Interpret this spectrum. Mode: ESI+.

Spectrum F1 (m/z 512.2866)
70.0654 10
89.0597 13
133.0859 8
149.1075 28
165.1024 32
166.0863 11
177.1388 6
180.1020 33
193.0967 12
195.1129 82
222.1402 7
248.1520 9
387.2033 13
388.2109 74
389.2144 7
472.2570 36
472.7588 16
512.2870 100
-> Ion formula probably C27H38N5O5+. (p = 0.51). Retention 3.3 min.
Peak formulas, by exact mass: m/z 70.0654 C4H8N+; m/z 149.1075 C9H13N2+; m/z 165.1024 C9H13N2O+; m/z 166.0863 C9H12NO2+; m/z 177.1388 C11H17N2+; m/z 180.1020 C10H14NO2+; m/z 193.0967 C10H13N2O2+; m/z 195.1129 C10H15N2O2+; m/z 248.1520 C14H20N2O2+•; m/z 387.2033 C20H27N4O4+; m/z 388.2109 C22H30NO5+; m/z 472.2570 C24H34N5O5+ (C3H4 lost); m/z 512.2870 C27H38N5O5+ precursor

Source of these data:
Species: Homo sapiens
MS platform: Q Exactive
Study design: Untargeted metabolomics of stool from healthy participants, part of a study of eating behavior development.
Material: stool
Extract: ethanol-water (9:1)
Method: C18 RP-UHPLC, Q Exactive, positive mode
Clinical group: healthy
Study: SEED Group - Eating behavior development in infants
